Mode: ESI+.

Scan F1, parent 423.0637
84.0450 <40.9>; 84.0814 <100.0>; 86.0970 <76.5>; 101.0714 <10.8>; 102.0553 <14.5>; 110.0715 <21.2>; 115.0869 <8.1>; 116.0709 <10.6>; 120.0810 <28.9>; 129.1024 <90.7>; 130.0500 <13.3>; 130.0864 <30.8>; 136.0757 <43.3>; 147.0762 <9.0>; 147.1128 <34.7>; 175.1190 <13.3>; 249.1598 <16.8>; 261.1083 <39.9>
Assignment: Fragments with one fitting formula: 136.0757 C8H10NO+, 129.1024 C6H13N2O+, 86.0970 C5H12N+, 84.0814 C5H10N+, 84.0450 C4H6NO+. Ranked ion formulas (unconfirmed): C13H19N4O8S2+ 0.40. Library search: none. Retention time: 0.6 min.

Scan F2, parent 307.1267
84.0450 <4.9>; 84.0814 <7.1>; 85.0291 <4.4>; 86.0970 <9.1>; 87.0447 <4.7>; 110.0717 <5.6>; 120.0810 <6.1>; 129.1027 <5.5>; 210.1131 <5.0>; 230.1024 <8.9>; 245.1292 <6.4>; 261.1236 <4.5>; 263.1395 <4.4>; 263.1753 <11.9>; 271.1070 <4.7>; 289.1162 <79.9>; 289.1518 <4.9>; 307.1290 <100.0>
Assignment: Mass differences fit H2O to 289.1162. Fragments with one fitting formula: 129.1027 C6H13N2O+, 120.0810 C8H10N+, 110.0717 C5H8N3+, 84.0450 C4H6NO+. No confident formula. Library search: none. Retention time: 1.3 min.

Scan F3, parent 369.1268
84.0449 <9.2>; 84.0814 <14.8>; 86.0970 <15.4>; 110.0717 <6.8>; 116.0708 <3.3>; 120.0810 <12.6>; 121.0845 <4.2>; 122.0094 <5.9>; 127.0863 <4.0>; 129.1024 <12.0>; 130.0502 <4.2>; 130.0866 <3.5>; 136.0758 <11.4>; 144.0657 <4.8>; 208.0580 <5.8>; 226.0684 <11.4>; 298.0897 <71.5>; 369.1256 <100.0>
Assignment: Best ion formula, uncertain: C14H22N2NaO8+. Another ion of the same compound would help confirm this. (p = 0.87). Retention time: 2.5 min.

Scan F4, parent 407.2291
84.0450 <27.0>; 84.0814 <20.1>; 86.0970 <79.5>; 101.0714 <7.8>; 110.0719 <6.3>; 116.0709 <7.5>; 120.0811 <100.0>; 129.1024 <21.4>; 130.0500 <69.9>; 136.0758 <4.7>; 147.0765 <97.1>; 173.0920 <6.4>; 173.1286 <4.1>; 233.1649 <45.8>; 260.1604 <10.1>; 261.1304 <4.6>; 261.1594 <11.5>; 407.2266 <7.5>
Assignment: Peaks explained: 147.0765 C5H11N2O3+, 130.0500 C5H8NO3+, 120.0811 C8H10N+, 86.0970 C5H12N+. [M+H]+ of C20H30N4O5; a weak lead is Leu-Phe-Gln, CC(C)CC(N)C(=O)NC(Cc1ccccc1)C(=O)NC(CCC(N)=O)C(=O)O or something close to it. Class: Polypeptides. (p = 0.52). Retention time: 3.2 min.
Structure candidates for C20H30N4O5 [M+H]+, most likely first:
- Leu-Phe-Gln, CC(C)CC(N)C(=O)NC(Cc1ccccc1)C(=O)NC(CCC(N)=O)C(=O)O: 0.21
- Ile-Phe-Gln, CCC(C)C(N)C(=O)NC(Cc1ccccc1)C(=O)NC(CCC(N)=O)C(=O)O: 0.18
- something else: 0.61

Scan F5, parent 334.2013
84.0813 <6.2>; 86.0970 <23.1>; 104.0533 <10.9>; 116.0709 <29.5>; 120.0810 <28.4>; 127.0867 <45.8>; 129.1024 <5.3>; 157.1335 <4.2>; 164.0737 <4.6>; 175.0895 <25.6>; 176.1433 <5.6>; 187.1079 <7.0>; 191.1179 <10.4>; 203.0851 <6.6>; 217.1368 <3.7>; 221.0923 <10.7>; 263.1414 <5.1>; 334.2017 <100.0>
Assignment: Fragments with one fitting formula: 127.0867 C6H11N2O+, 120.0810 C8H10N+, 116.0709 C5H10NO2+, 86.0970 C5H12N+, 84.0813 C5H10N+. No confident formula. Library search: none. Retention time: 3.6 min.

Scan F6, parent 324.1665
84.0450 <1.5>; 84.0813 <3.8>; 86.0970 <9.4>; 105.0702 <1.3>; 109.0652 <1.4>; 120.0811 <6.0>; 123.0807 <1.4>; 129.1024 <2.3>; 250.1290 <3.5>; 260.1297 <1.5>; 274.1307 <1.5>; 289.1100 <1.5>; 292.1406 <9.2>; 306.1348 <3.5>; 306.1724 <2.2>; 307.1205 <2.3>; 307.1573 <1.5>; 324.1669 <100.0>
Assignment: Mass differences fit CH4O to 292.1406. Fragments with one fitting formula: 129.1024 C6H13N2O+, 123.0807 C8H11O+, 120.0811 C8H10N+, 109.0652 C7H9O+, 84.0813 C5H10N+. No confident formula. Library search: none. Retention time: 4.4 min.

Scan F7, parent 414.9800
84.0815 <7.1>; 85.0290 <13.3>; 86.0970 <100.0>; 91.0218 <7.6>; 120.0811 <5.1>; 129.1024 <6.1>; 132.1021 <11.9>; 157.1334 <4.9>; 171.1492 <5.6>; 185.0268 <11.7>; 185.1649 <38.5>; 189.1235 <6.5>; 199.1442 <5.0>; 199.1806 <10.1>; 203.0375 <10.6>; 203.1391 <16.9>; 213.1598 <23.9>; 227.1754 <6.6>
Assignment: Fragments with one fitting formula: 171.1492 C9H19N2O+, 132.1021 C6H14NO2+, 129.1024 C6H13N2O+, 86.0970 C5H12N+, 85.0290 C4H5O2+. No confident formula. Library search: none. Retention time: 4.4 min.

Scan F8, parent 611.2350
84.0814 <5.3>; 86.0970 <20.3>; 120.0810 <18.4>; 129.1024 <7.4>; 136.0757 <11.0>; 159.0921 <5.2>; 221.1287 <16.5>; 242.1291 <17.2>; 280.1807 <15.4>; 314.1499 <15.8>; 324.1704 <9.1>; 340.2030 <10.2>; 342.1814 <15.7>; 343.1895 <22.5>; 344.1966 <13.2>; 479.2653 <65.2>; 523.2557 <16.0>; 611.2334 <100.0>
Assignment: Fragments with one fitting formula: 159.0921 C10H11N2+, 136.0757 C8H10NO+, 129.1024 C6H13N2O+, 120.0810 C8H10N+, 84.0814 C5H10N+. No confident formula. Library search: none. Retention time: 4.5 min.

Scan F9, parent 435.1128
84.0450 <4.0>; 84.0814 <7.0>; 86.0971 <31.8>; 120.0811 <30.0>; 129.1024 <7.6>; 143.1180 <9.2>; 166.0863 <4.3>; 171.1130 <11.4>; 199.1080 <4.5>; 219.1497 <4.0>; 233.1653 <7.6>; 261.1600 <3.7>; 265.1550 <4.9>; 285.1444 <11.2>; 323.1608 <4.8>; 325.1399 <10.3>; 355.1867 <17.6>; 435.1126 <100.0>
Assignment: Fragments with one fitting formula: 171.1130 C8H15N2O2+, 143.1180 C7H15N2O+, 129.1024 C6H13N2O+, 120.0811 C8H10N+, 84.0814 C5H10N+. No confident formula. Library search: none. Retention time: 4.5 min.

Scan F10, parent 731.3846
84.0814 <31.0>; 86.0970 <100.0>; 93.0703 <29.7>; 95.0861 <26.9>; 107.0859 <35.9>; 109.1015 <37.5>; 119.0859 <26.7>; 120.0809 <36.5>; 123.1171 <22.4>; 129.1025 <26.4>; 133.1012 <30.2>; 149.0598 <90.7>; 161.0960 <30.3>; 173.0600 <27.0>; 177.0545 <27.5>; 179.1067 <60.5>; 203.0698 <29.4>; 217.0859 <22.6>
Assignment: Fragments with one fitting formula: 120.0809 C8H10N+, 109.1015 C8H13+, 107.0859 C8H11+, 93.0703 C7H9+, 86.0970 C5H12N+. No confident formula. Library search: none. Retention time: 4.6 min.

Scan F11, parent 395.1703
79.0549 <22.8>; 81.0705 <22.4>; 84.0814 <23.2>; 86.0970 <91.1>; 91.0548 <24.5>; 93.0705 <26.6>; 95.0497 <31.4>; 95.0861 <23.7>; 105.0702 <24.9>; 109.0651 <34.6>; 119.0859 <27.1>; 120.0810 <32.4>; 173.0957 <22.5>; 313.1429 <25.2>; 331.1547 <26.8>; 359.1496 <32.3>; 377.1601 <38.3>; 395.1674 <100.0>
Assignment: Mass differences fit H2O to 377.1601, 2 H2O to 359.1496, CH2O2 + H2O to 331.1547. Fragments with one fitting formula: 120.0810 C8H10N+, 119.0859 C9H11+, 109.0651 C7H9O+, 95.0497 C6H7O+, 86.0970 C5H12N+. Ranked ion formulas (unconfirmed): C21H23N4O4+ 0.12. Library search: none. Retention time: 5.1 min.

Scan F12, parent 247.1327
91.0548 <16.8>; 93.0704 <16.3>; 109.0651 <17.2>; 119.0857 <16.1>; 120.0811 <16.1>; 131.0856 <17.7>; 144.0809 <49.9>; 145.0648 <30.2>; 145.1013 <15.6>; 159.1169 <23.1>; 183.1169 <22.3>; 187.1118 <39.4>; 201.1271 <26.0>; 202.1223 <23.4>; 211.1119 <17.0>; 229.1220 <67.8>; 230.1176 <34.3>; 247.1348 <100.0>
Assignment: Mass differences fit H2O to 229.1220, CH2O2 to 201.1271, C2H4O2 to 187.1118, CH2O2 + H2O to 183.1169. Fragments with one fitting formula: 159.1169 C12H15+, 119.0857 C9H11+, 109.0651 C7H9O+, 93.0704 C7H9+, 91.0548 C7H7+. No confident formula. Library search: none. Retention time: 5.3 min.

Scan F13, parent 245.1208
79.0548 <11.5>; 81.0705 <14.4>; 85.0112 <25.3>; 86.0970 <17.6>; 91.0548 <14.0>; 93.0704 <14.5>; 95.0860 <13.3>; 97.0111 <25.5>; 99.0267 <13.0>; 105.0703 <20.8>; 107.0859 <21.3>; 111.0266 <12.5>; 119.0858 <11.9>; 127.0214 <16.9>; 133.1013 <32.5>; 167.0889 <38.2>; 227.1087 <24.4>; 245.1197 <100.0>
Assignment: Fragments with one fitting formula: 107.0859 C8H11+, 95.0860 C7H11+, 93.0704 C7H9+, 81.0705 C6H9+. No confident formula. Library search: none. Retention time: 6.4 min.

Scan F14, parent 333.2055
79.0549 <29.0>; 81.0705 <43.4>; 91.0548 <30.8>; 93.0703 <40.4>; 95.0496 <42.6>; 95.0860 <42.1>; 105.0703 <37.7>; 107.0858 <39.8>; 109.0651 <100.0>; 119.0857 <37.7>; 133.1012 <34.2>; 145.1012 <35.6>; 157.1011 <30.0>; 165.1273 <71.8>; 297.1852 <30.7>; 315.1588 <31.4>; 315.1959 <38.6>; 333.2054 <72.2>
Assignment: Mass differences fit H2O to 315.1959, 2 H2O to 297.1852. Fragments: 165.1273 C11H17O+, 109.0651 C7H9O+, 95.0496 C6H7O+, 81.0705 C6H9+. Ion C20H29O4+, likely [M+H]+ of C20H28O4; structure open. (p = 0.81). Retention time: 7.7 min.

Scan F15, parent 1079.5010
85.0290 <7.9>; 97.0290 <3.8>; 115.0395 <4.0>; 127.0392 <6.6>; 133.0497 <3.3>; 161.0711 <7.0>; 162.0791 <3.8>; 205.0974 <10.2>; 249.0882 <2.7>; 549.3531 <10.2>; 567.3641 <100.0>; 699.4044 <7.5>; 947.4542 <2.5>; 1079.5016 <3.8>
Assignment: Fragments with one fitting formula: 127.0392 C6H7O3+, 85.0290 C4H5O2+. No confident formula. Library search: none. Retention time: 8.4 min.

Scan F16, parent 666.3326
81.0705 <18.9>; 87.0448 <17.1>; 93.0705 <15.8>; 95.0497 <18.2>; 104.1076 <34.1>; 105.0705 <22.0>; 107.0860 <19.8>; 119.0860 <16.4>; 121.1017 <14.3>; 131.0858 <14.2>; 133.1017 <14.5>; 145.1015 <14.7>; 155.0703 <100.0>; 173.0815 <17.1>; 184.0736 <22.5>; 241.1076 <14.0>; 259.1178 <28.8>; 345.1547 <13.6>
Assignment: Ion formula C30H52NO15+; adduct and structure open. Class: Carboxylic acids and derivatives. A better scan would help confirm this. (p = 0.96). Retention time: 8.7 min.

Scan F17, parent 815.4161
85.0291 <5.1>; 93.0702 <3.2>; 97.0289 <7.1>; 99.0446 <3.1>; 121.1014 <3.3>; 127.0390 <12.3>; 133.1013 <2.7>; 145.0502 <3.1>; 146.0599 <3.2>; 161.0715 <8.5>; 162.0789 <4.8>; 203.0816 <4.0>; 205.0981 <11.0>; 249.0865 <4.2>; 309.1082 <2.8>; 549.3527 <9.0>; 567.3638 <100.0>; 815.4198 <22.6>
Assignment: Fragments with one fitting formula: 127.0390 C6H7O3+, 97.0289 C5H5O2+. No confident formula. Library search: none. Retention time: 9.0 min.

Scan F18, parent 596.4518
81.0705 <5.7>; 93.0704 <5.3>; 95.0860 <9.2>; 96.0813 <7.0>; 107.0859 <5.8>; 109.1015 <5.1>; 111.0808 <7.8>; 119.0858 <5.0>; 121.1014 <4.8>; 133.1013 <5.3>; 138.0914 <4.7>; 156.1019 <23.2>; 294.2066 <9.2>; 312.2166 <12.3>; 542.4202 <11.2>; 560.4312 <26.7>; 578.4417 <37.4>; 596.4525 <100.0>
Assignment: Mass differences fit H2O to 578.4417, 2 H2O to 560.4312, 3 H2O to 542.4202. Ion formula C34H62NO7+; adduct and structure open. A better scan would help confirm this. (p = 0.97). Retention time: 9.8 min.

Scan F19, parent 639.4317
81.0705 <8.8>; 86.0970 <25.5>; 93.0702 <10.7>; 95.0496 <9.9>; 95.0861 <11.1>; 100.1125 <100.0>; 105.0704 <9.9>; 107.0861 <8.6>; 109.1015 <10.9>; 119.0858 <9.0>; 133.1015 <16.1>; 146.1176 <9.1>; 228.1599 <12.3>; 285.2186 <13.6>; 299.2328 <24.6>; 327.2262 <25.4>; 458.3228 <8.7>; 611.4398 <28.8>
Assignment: Ion C33H59N4O8+, likely [M+H]+ of C33H58N4O8; structure open. A better scan would help confirm this. (p = 0.73). Retention time: 10.9 min.
Structure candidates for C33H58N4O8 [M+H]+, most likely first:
- Sporidesmolide-I, CC(C)CC1N=C(O)C(C(C)C)N=C(O)C(C(C)C)OC(=O)C(CC(C)C)N(C)C(=O)C(C(C)C)N=C(O)C(C(C)C)OC1=O: 0.24
- CC(C)CC1NC(=O)C(C(C)C)NC(=O)CC(C)COC(=O)C(CC(C)C)N(C)C(=O)C(C(C)C)NC(=O)C(C(C)C)OC1=O: 0.11
- something else: 0.65

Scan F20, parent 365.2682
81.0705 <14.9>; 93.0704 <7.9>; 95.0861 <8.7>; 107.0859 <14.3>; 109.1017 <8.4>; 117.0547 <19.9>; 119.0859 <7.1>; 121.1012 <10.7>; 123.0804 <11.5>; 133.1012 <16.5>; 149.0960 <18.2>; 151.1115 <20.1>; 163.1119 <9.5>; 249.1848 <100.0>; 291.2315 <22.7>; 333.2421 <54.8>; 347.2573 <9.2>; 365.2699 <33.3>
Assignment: Mass differences fit CH4O to 333.2421. Ion formula C22H37O4+; adduct and structure open. A better scan would help confirm this. (p = 0.95). Retention time: 11.1 min.

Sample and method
Source given for the study: environmental samples
Mass spectrometer: Q Exactive
Material: seawater dissolved organic matter
Method: IODA acquisition, positive mode
Study: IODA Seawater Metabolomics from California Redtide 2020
